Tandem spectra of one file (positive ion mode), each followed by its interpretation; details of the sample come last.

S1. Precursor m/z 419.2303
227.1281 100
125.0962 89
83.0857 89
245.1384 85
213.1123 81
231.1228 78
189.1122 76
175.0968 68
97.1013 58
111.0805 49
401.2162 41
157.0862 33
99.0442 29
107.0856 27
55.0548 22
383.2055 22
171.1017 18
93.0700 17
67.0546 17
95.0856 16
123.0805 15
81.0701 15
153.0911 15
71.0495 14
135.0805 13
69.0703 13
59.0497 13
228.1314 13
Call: Best ion formula, uncertain: C20H35O9+. A better scan would help confirm this. Retention 2.9 min.
Peak formulas, by exact mass: 401.2162 = C20H33O8+ (loss of H2O); 383.2055 = C20H31O7+ (loss of 2 H2O); 245.1384 = C12H21O5+ (loss of C8H14O4); 231.1228 = C11H19O5+ (loss of C9H16O4); 227.1281 = C12H19O4+ (loss of C8H16O5); 213.1123 = C11H17O4+; 189.1122 = C9H17O4+; 175.0968 = C8H15O4+; 171.1017 = C9H15O3+; 157.0862 = C8H13O3+; 153.0911 = C9H13O2+; 135.0805 = C9H11O+; 125.0962 = C8H13O+; 111.0805 = C7H11O+; 107.0856 = C8H11+; 99.0442 = C5H7O2+; 97.1013 = C7H13+; 95.0856 = C7H11+; 93.0700 = C7H9+; 83.0857 = C6H11+; 81.0701 = C6H9+; 71.0495 = C4H7O+; 69.0703 = C5H9+; 67.0546 = C5H7+; 59.0497 = C3H7O+; 55.0548 = C4H7+

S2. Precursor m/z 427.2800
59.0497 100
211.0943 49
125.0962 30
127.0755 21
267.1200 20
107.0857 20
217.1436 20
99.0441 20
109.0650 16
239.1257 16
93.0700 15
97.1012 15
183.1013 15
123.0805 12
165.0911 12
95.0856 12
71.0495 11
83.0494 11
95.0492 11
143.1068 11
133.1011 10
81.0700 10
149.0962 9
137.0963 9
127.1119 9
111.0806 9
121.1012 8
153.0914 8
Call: Best ion formula, uncertain: C22H39N2O6+. A better scan would help confirm this. Retention 2.9 min.
Peak formulas, by exact mass: 217.1436 = C11H21O4+; 183.1013 = C10H15O3+; 165.0911 = C10H13O2+; 153.0914 = C9H13O2+; 149.0962 = C10H13O+; 143.1068 = C8H15O2+; 137.0963 = C9H13O+; 133.1011 = C10H13+; 127.1119 = C8H15O+; 127.0755 = C7H11O2+; 125.0962 = C8H13O+; 121.1012 = C9H13+; 111.0806 = C7H11O+; 109.0650 = C7H9O+; 107.0857 = C8H11+; 99.0441 = C5H7O2+; 97.1012 = C7H13+; 95.0856 = C7H11+; 95.0492 = C6H7O+; 93.0700 = C7H9+; 83.0494 = C5H7O+; 81.0700 = C6H9+; 71.0495 = C4H7O+; 59.0497 = C3H7O+

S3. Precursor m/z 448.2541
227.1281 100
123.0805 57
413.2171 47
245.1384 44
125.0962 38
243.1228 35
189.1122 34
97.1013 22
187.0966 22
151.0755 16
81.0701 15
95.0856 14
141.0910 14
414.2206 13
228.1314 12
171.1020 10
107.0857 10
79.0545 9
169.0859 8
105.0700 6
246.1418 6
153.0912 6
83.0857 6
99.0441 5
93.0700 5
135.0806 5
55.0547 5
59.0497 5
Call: Best ion formula, uncertain: C21H38NO9+. Retention 2.9 min.
Peak formulas, by exact mass: 413.2171 = C21H33O8+ (loss of H2O + NH3); 245.1384 = C12H21O5+; 243.1228 = C12H19O5+; 227.1281 = C12H19O4+; 189.1122 = C9H17O4+; 187.0966 = C9H15O4+; 171.1020 = C9H15O3+; 169.0859 = C9H13O3+; 153.0912 = C9H13O2+; 151.0755 = C9H11O2+; 141.0910 = C8H13O2+; 135.0806 = C9H11O+; 125.0962 = C8H13O+; 107.0857 = C8H11+; 105.0700 = C8H9+; 99.0441 = C5H7O2+; 97.1013 = C7H13+; 95.0856 = C7H11+; 93.0700 = C7H9+; 83.0857 = C6H11+; 81.0701 = C6H9+; 79.0545 = C6H7+; 59.0497 = C3H7O+; 55.0547 = C4H7+

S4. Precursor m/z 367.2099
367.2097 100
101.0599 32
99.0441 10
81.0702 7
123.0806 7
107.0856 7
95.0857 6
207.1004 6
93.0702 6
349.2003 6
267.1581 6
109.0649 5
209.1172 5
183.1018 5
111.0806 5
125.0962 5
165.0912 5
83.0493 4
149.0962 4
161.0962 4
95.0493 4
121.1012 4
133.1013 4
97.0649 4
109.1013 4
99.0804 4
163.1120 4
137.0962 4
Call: C20H31O6+; most likely C20H30O6 as [M+H]+. No structure assigned. A better scan would help confirm this. Retention 2.9 min.
Peak formulas, by exact mass: 367.2097 = C20H31O6+ (precursor); 349.2003 = C20H29O5+ (loss of H2O); 267.1581 = C15H23O4+ (loss of C5H8O2); 209.1172 = C12H17O3+ (loss of C8H14O3); 207.1004 = C12H15O3+ (loss of C8H16O3); 183.1018 = C10H15O3+ (loss of C10H16O3); 165.0912 = C10H13O2+; 163.1120 = C11H15O+; 161.0962 = C11H13O+; 149.0962 = C10H13O+; 137.0962 = C9H13O+; 133.1013 = C10H13+; 125.0962 = C8H13O+; 121.1012 = C9H13+; 111.0806 = C7H11O+; 109.1013 = C8H13+; 109.0649 = C7H9O+; 107.0856 = C8H11+; 101.0599 = C5H9O2+; 99.0804 = C6H11O+; 99.0441 = C5H7O2+; 97.0649 = C6H9O+; 95.0857 = C7H11+; 95.0493 = C6H7O+; 93.0702 = C7H9+; 83.0493 = C5H7O+; 81.0702 = C6H9+

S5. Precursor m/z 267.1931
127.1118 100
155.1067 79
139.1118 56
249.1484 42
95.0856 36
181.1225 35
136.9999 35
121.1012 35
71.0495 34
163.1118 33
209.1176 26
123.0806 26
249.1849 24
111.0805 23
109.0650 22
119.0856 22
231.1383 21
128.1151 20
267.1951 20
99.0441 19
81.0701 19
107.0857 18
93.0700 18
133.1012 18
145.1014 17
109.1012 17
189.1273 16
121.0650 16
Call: C16H27O3+; most likely C16H26O3 as [M+H]+. No structure assigned. Retention 2.9 min.
Peak formulas, by exact mass: 267.1951 = C16H27O3+ (precursor); 249.1849 = C16H25O2+ (loss of H2O); 209.1176 = C12H17O3+ (loss of C4H10); 189.1273 = C13H17O+ (loss of C3H10O2); 181.1225 = C11H17O2+ (loss of C5H10O); 163.1118 = C11H15O+ (loss of C5H12O2); 155.1067 = C9H15O2+ (loss of C7H12O); 145.1014 = C11H13+ (loss of C5H14O3); 139.1118 = C9H15O+ (loss of C7H12O2); 133.1012 = C10H13+ (loss of C6H14O3); 127.1118 = C8H15O+ (loss of C8H12O2); 121.1012 = C9H13+ (loss of C7H14O3); 121.0650 = C8H9O+ (loss of C8H18O2); 119.0856 = C9H11+ (loss of C7H16O3); 111.0805 = C7H11O+ (loss of C9H16O2); 109.1012 = C8H13+ (loss of C8H14O3); 109.0650 = C7H9O+ (loss of C9H18O2); 107.0857 = C8H11+ (loss of C8H16O3); 99.0441 = C5H7O2+ (loss of C11H20O); 95.0856 = C7H11+ (loss of C9H16O3); 93.0700 = C7H9+ (loss of C9H18O3); 81.0701 = C6H9+ (loss of C10H18O3); 71.0495 = C4H7O+ (loss of C12H20O2)

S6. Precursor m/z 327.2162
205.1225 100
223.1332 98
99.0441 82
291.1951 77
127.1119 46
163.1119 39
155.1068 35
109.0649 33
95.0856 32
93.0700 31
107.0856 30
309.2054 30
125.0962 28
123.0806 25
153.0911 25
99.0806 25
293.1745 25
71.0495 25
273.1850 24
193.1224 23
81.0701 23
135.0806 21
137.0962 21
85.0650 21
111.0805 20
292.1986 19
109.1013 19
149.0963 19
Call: Ion formula C18H31O5+; adduct and structure open. Retention 2.9 min.
Peak formulas, by exact mass: 309.2054 = C18H29O4+ (loss of H2O); 293.1745 = C17H25O4+ (loss of CH6O); 291.1951 = C18H27O3+ (loss of 2 H2O); 273.1850 = C18H25O2+ (loss of 3 H2O); 223.1332 = C13H19O3+ (loss of C5H12O2); 193.1224 = C12H17O2+ (loss of C6H14O3); 163.1119 = C11H15O+ (loss of C7H16O4); 155.1068 = C9H15O2+ (loss of C9H16O3); 153.0911 = C9H13O2+ (loss of C9H18O3); 149.0963 = C10H13O+ (loss of C8H18O4); 137.0962 = C9H13O+ (loss of C9H18O4); 135.0806 = C9H11O+ (loss of C9H20O4); 127.1119 = C8H15O+; 125.0962 = C8H13O+; 111.0805 = C7H11O+; 109.1013 = C8H13+; 109.0649 = C7H9O+; 107.0856 = C8H11+; 99.0806 = C6H11O+; 99.0441 = C5H7O2+; 95.0856 = C7H11+; 93.0700 = C7H9+; 85.0650 = C5H9O+; 81.0701 = C6H9+; 71.0495 = C4H7O+

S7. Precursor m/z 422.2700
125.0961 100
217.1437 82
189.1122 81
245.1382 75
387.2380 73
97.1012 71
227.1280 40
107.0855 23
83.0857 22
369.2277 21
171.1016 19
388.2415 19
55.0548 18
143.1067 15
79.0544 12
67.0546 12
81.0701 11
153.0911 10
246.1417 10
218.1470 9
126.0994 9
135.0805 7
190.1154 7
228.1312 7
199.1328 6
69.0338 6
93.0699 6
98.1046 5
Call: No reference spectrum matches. No confident formula. By mass alone: 107.0855 C8H11+, 97.1012 C7H13+, 93.0699 C7H9+, 83.0857 C6H11+, 81.0701 C6H9+, 79.0544 C6H7+, 67.0546 C5H7+, 55.0548 C4H7+. Retention 2.9 min.

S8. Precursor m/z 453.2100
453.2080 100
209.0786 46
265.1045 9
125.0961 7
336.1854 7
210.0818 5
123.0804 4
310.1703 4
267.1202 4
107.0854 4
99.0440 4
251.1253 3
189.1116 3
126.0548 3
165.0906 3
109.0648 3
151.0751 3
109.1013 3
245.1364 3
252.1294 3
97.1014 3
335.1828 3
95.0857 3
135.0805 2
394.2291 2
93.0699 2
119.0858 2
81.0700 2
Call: Best ion formula, uncertain: C21H34NaO9+. Retention 2.9 min.
Peak formulas, by exact mass: 453.2080 = C21H34NaO9+ (precursor); 335.1828 = C17H28NaO5+ (loss of C4H6O4); 267.1202 = C12H20NaO5+ (loss of C9H14O4); 265.1045 = C12H18NaO5+ (loss of C9H16O4); 251.1253 = C12H20NaO4+; 245.1364 = C10H22NaO5+; 209.0786 = C9H14NaO4+; 189.1116 = C9H17O4+; 165.0906 = C10H13O2+; 151.0751 = C9H11O2+; 135.0805 = C9H11O+; 125.0961 = C8H13O+; 119.0858 = C9H11+; 109.1013 = C8H13+; 109.0648 = C7H9O+; 107.0854 = C8H11+; 99.0440 = C5H7O2+; 97.1014 = C7H13+; 95.0857 = C7H11+; 93.0699 = C7H9+; 81.0700 = C6H9+

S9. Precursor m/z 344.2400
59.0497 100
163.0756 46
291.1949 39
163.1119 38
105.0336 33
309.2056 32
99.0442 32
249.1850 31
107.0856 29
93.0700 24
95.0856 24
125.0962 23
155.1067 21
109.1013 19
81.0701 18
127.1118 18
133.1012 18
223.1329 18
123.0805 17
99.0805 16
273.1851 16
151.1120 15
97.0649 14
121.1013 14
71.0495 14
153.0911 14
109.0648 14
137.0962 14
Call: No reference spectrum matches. No confident formula. By mass alone: 133.1012 C10H13+, 121.1013 C9H13+, 109.1013 C8H13+, 107.0856 C8H11+, 95.0856 C7H11+, 93.0700 C7H9+, 81.0701 C6H9+, 59.0497 C3H7O+. Retention 2.9 min.

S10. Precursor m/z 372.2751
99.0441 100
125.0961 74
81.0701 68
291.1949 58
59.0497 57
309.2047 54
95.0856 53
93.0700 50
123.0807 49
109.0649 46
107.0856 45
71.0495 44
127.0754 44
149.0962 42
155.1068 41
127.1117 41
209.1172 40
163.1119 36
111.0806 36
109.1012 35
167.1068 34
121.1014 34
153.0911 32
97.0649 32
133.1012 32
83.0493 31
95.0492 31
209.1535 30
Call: C20H38NO5+; most likely C20H34O5 as [M+NH4]+. No structure assigned. A better scan would help confirm this. Retention 2.9 min.
Peak formulas, by exact mass: 309.2047 = C18H29O4+ (loss of C2H9NO); 291.1949 = C18H27O3+ (loss of C2H11NO2); 209.1535 = C13H21O2+ (loss of C7H17NO3); 167.1068 = C10H15O2+; 163.1119 = C11H15O+; 155.1068 = C9H15O2+; 153.0911 = C9H13O2+; 149.0962 = C10H13O+; 133.1012 = C10H13+; 127.1117 = C8H15O+; 127.0754 = C7H11O2+; 125.0961 = C8H13O+; 121.1014 = C9H13+; 111.0806 = C7H11O+; 109.1012 = C8H13+; 109.0649 = C7H9O+; 107.0856 = C8H11+; 99.0441 = C5H7O2+; 97.0649 = C6H9O+; 95.0856 = C7H11+; 95.0492 = C6H7O+; 93.0700 = C7H9+; 83.0493 = C5H7O+; 81.0701 = C6H9+; 71.0495 = C4H7O+; 59.0497 = C3H7O+

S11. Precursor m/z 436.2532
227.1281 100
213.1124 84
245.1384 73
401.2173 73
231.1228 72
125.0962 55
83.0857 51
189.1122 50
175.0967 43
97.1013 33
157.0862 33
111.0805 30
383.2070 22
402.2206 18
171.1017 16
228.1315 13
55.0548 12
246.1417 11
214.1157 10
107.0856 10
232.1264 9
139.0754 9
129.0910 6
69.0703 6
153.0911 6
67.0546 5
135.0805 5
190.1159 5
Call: Best ion formula, uncertain: C20H38NO9+. Retention 2.9 min.
Peak formulas, by exact mass: 401.2173 = C20H33O8+ (loss of H2O + NH3); 383.2070 = C20H31O7+ (loss of 2 H2O + NH3); 245.1384 = C12H21O5+ (loss of C8H17NO4); 231.1228 = C11H19O5+; 227.1281 = C12H19O4+; 213.1124 = C11H17O4+; 189.1122 = C9H17O4+; 175.0967 = C8H15O4+; 171.1017 = C9H15O3+; 157.0862 = C8H13O3+; 153.0911 = C9H13O2+; 139.0754 = C8H11O2+; 135.0805 = C9H11O+; 129.0910 = C7H13O2+; 125.0962 = C8H13O+; 111.0805 = C7H11O+; 107.0856 = C8H11+; 97.1013 = C7H13+; 83.0857 = C6H11+; 69.0703 = C5H9+; 67.0546 = C5H7+; 55.0548 = C4H7+

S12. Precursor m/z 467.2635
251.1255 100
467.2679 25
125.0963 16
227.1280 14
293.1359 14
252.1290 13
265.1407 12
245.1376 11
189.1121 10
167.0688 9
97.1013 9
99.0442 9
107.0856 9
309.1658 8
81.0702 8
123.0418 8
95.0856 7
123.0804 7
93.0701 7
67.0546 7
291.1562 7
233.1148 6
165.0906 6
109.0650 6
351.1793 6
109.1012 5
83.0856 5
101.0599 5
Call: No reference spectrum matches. No confident formula. By mass alone: 109.1012 C8H13+, 107.0856 C8H11+, 97.1013 C7H13+, 95.0856 C7H11+, 93.0701 C7H9+, 83.0856 C6H11+, 81.0702 C6H9+, 67.0546 C5H7+. Retention 2.9 min.

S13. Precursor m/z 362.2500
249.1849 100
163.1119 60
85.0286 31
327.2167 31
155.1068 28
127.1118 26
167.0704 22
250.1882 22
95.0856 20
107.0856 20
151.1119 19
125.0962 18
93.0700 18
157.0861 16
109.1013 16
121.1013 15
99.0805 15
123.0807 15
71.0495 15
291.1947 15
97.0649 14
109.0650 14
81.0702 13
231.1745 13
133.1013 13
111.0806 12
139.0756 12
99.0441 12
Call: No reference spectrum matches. No confident formula. By mass alone: 133.1013 C10H13+, 121.1013 C9H13+, 109.1013 C8H13+, 107.0856 C8H11+, 95.0856 C7H11+, 93.0700 C7H9+, 85.0286 C4H5O2+, 81.0702 C6H9+. Retention 2.9 min.

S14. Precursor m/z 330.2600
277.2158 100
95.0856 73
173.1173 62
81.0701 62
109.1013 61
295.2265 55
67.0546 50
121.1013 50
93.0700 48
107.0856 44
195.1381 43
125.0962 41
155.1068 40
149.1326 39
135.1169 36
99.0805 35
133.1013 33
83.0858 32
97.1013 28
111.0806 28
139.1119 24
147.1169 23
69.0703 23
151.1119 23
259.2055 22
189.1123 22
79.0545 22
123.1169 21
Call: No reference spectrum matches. No confident formula. By mass alone: 123.1169 C9H15+, 121.1013 C9H13+, 109.1013 C8H13+, 107.0856 C8H11+, 97.1013 C7H13+, 95.0856 C7H11+, 93.0700 C7H9+, 83.0858 C6H11+, 81.0701 C6H9+, 79.0545 C6H7+, 69.0703 C5H9+, 67.0546 C5H7+. Retention 3.0 min.

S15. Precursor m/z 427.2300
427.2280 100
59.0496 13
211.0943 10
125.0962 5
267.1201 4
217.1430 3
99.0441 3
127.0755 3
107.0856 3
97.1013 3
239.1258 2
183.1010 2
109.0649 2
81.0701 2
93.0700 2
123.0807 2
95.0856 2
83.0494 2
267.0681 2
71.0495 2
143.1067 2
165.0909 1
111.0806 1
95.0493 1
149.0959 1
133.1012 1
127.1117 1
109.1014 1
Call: Best ion formula, uncertain: C20H36NaO8+. Retention 3.0 min.
Peak formulas, by exact mass: 427.2280 = C20H36NaO8+ (precursor); 267.1201 = C12H20NaO5+ (loss of C8H16O3); 239.1258 = C11H20NaO4+ (loss of C9H16O4); 217.1430 = C11H21O4+; 211.0943 = C9H16NaO4+; 183.1010 = C10H15O3+; 165.0909 = C10H13O2+; 149.0959 = C10H13O+; 143.1067 = C8H15O2+; 133.1012 = C10H13+; 127.1117 = C8H15O+; 127.0755 = C7H11O2+; 125.0962 = C8H13O+; 111.0806 = C7H11O+; 109.1014 = C8H13+; 109.0649 = C7H9O+; 107.0856 = C8H11+; 99.0441 = C5H7O2+; 97.1013 = C7H13+; 95.0856 = C7H11+; 95.0493 = C6H7O+; 93.0700 = C7H9+; 83.0494 = C5H7O+; 81.0701 = C6H9+; 71.0495 = C4H7O+; 59.0496 = C3H7O+

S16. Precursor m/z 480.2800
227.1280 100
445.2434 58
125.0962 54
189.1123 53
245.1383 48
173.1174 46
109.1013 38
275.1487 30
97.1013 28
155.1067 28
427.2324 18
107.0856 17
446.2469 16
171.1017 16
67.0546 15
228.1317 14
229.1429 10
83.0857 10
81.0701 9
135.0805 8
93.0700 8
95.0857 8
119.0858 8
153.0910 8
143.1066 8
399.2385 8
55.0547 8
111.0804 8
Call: Best ion formula, uncertain: C22H42NO10+. Retention 2.9 min.
Peak formulas, by exact mass: 445.2434 = C22H37O9+ (loss of H2O + NH3); 427.2324 = C22H35O8+ (loss of 2 H2O + NH3); 399.2385 = C21H35O7+ (loss of CH7NO3); 275.1487 = C13H23O6+; 245.1383 = C12H21O5+; 229.1429 = C12H21O4+; 227.1280 = C12H19O4+; 189.1123 = C9H17O4+; 173.1174 = C9H17O3+; 171.1017 = C9H15O3+; 155.1067 = C9H15O2+; 153.0910 = C9H13O2+; 143.1066 = C8H15O2+; 135.0805 = C9H11O+; 125.0962 = C8H13O+; 119.0858 = C9H11+; 111.0804 = C7H11O+; 109.1013 = C8H13+; 107.0856 = C8H11+; 97.1013 = C7H13+; 95.0857 = C7H11+; 93.0700 = C7H9+; 83.0857 = C6H11+; 81.0701 = C6H9+; 67.0546 = C5H7+; 55.0547 = C4H7+

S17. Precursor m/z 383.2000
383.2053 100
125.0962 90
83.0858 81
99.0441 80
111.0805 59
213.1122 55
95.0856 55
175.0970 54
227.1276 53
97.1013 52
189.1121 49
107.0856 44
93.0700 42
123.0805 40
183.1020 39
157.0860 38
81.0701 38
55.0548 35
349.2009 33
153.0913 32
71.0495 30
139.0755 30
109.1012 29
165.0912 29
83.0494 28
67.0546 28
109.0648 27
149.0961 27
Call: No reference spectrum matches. Candidate ion formulas, none certain: C19H31N2O4S+ (score 0.21, explains 96%). By mass alone: 109.1012 C8H13+, 107.0856 C8H11+, 97.1013 C7H13+, 95.0856 C7H11+, 93.0700 C7H9+, 83.0858 C6H11+, 81.0701 C6H9+, 67.0546 C5H7+, 55.0548 C4H7+. Retention 2.9 min.

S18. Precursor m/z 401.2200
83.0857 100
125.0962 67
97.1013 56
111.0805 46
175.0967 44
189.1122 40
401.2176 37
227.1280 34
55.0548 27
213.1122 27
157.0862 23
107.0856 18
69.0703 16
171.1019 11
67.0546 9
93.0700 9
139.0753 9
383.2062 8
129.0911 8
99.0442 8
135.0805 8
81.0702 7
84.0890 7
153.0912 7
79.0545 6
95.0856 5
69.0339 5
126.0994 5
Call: Best ion formula, uncertain: C20H33O8+. Retention 2.9 min.
Peak formulas, by exact mass: 401.2176 = C20H33O8+ (precursor); 383.2062 = C20H31O7+ (loss of H2O); 227.1280 = C12H19O4+ (loss of C8H14O4); 213.1122 = C11H17O4+ (loss of C9H16O4); 189.1122 = C9H17O4+; 175.0967 = C8H15O4+; 171.1019 = C9H15O3+; 157.0862 = C8H13O3+; 153.0912 = C9H13O2+; 139.0753 = C8H11O2+; 135.0805 = C9H11O+; 129.0911 = C7H13O2+; 125.0962 = C8H13O+; 111.0805 = C7H11O+; 107.0856 = C8H11+; 99.0442 = C5H7O2+; 97.1013 = C7H13+; 95.0856 = C7H11+; 93.0700 = C7H9+; 83.0857 = C6H11+; 81.0702 = C6H9+; 79.0545 = C6H7+; 69.0703 = C5H9+; 69.0339 = C4H5O+; 67.0546 = C5H7+; 55.0548 = C4H7+

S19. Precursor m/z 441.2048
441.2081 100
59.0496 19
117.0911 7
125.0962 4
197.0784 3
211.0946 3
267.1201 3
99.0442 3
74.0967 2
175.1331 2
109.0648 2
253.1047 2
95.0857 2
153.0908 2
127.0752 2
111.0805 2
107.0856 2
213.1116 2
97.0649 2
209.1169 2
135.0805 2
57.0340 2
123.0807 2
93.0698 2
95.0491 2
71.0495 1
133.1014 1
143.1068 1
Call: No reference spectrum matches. No confident formula. By mass alone: 133.1014 C10H13+, 107.0856 C8H11+, 95.0857 C7H11+, 93.0698 C7H9+, 74.0967 C4H12N+, 59.0496 C3H7O+, 57.0340 C3H5O+. Retention 2.9 min.

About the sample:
Organism or sample type: Homo sapiens
Mass spectrometer: Q Exactive
Time: day 6
Method: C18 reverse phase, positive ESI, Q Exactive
Material: arm skin swab
Extract: ethanol-water (9:1)
